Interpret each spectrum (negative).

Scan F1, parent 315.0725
very strong [>50%]: 109.0294 [C6H5O2-]
strong [20-50%]: 153.0193 [C7H5O4-]
medium [5-20%]: 315.0724 [C13H15O9- (precursor)],255.2332,219.8456,65.0397 [C5H5-]
weak [<5%]: 279.8565,135.0086,71.0138,67.0189,59.0139 [C2H3O2-]
ID: Tentatively 2,3-dihydroxybenzoic acid 3-O-glucoside, O=C(O)c1cccc(OC2OC(CO)C(O)C(O)C2O)c1O or a related isomer (C13H16O9, [M-H]-). Likely class: Organooxygen compounds. (p = 0.51).
Structure candidates for C13H16O9 [M-H]-, most likely first: 2,3-dihydroxybenzoic acid 3-O-glucoside, O=C(O)c1cccc(OC2OC(CO)C(O)C(O)C2O)c1O 0.18; Protocatechuic acid 3-glucoside, O=C(O)c1ccc(O)c(OC2OC(CO)C(O)C(O)C2O)c1 0.09; Protocatechuic acid 4-O-beta-glucoside, O=C(O)c1ccc(OC2OC(CO)C(O)C(O)C2O)c(O)c1 0.06; other 0.67

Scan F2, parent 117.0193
very strong [>50%]: 73.0294 [C3H5O2- loss of CO2]
medium [5-20%]: 117.0194 [C4H5O4- (precursor)],99.0087 [C4H3O3- loss of H2O]
ID: [M-H]- of C4H6O4, probably Succinic acid, O=C(O)CCC(=O)O. (p = 0.72).
Structure candidates for C4H6O4 [M-H]-, most likely first: Succinic acid, O=C(O)CCC(=O)O 0.72; other 0.28

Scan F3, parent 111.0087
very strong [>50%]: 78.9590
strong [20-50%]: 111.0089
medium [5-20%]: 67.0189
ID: Ion C5H3O3-, likely [M-H]- of C5H4O3; structure open. Much of the strong signal is not assigned to this ion.

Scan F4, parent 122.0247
very strong [>50%]: 122.0246 [C6H4NO2- (precursor)]
medium [5-20%]: 94.0297 [C5H4NO- loss of CO]
weak [<5%]: 104.9072,80.0503,78.0350 [C5H4N- loss of CO2],67.0301
ID: Ion C6H4NO2-, likely [M-H]- of C6H5NO2; structure open. (p = 0.88).

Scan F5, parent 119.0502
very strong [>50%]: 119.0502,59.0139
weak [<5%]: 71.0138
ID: Composition C8H7O-; not identified further. Much of the strong signal is not assigned to this ion.

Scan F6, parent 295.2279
very strong [>50%]: 295.2279 [C18H31O3- (precursor)],277.2173 [C18H29O2- loss of H2O],209.1548 [C13H21O2- loss of C5H10O]
medium [5-20%]: 223.1703 [C14H23O2- loss of C4H8O],59.0138 [C2H3O2-]
ID: Ion C18H31O3-, likely [M-H]- of C18H32O3; structure open. Likely class: Fatty Acyls. (p = 0.98).

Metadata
Acquired on: Q Exactive Orbitrap
